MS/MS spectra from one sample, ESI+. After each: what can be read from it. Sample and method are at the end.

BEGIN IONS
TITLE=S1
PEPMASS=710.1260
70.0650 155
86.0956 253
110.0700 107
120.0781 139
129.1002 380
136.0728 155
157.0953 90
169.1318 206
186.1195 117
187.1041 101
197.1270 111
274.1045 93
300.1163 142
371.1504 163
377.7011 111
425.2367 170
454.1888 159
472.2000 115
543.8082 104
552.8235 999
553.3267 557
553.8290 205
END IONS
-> Fragments with one fitting formula: 86.0956 C5H12N+, 70.0650 C4H8N+. Possible markers: 86.0956 (leucine or isoleucine immonium), 70.0650 (proline immonium). RT 3.9 min.

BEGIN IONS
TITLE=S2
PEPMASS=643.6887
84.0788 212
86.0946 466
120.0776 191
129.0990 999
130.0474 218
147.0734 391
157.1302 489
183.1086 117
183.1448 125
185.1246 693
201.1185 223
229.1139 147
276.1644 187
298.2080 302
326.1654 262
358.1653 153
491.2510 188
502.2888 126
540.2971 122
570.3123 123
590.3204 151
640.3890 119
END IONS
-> Fragments with one fitting formula: 86.0946 C5H12N+. Possible markers: 86.0946 (leucine or isoleucine immonium). RT 3.8 min.

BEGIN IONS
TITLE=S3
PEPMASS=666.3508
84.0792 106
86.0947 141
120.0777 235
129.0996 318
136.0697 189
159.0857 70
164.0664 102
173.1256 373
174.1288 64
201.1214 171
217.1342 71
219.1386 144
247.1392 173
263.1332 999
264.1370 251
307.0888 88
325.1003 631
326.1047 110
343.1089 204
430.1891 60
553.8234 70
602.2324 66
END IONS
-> Fragments with one fitting formula: 86.0947 C5H12N+, 84.0792 C5H10N+. RT 3.8 min.

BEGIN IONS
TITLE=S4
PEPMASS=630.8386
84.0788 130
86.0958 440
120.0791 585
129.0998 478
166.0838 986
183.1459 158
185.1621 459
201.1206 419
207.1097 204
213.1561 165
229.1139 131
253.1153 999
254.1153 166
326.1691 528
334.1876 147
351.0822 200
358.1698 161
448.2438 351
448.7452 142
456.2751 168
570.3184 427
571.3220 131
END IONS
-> Fragments with one fitting formula: 86.0958 C5H12N+. Possible markers: 86.0958 (leucine or isoleucine immonium). RT 3.9 min.

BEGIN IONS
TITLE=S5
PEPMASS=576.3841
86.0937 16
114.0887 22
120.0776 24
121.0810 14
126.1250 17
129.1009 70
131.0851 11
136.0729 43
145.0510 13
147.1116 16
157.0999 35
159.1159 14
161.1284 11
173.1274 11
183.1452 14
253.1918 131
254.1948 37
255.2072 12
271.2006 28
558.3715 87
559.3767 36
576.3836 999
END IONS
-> Tentative composition C33H54NO7+. A better scan would help confirm this. RT 4.0 min.
Fragment ions: m/z 131.0851 C10H11+; m/z 157.0999 C12H13+; m/z 159.1159 C12H15+; m/z 253.1918 C19H25+; m/z 255.2072 C19H27+; m/z 558.3715 C33H52NO6+ (H2O lost); m/z 576.3836 C33H54NO7+ precursor
Candidates for C33H53NO7 [M+H]+, with the chance of each: 3beta-{O-glucopyranosyloxy}-22alphaN-spirosol-5-ene, CC1CCC2(NC1)OC1CC3C4CC=C5CC(OC6OC(CO)C(O)C(O)C6O)CCC5(C)C4CCC3(C)C1C2C (13%); something else (87%)

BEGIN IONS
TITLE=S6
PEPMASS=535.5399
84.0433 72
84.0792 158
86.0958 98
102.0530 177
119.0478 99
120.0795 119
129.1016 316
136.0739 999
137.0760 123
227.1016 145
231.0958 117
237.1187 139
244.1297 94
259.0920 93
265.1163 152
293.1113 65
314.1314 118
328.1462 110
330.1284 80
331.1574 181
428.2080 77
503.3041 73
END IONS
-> Fragments with one fitting formula: 102.0530 C4H8NO2+, 86.0958 C5H12N+, 84.0792 C5H10N+. Possible markers: 84.0792 (lysine or pipecolate immonium). RT 4.1 min.

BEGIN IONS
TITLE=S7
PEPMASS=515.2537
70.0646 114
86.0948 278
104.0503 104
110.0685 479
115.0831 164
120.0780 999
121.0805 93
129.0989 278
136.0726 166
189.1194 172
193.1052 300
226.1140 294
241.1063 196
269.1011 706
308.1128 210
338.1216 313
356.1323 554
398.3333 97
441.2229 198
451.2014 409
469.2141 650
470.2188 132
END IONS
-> Mass differences fit C2H6O to 469.2141. Fragments with one fitting formula: 86.0948 C5H12N+, 70.0646 C4H8N+. Possible markers: 86.0948 (leucine or isoleucine immonium). RT 3.7 min.

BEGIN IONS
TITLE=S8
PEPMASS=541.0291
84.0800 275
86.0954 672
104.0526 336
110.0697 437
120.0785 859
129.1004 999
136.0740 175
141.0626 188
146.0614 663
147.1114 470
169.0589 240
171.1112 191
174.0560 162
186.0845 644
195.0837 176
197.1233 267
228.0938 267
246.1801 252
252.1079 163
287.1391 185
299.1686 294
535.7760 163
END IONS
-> Fragments with one fitting formula: 147.1114 C6H15N2O2+, 86.0954 C5H12N+, 84.0800 C5H10N+. Possible markers: 86.0954 (leucine or isoleucine immonium), 84.0800 (lysine or pipecolate immonium). RT 4.0 min.

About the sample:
Organism or sample type: Solanum tuberosum
Mass spectrometer: maXis
Preparation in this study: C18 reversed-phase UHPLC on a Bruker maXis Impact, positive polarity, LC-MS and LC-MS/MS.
Sample metadata: method: C18 RP-UHPLC, positive mode, maXis Impact
Data set: Food potato 2018
MassIVE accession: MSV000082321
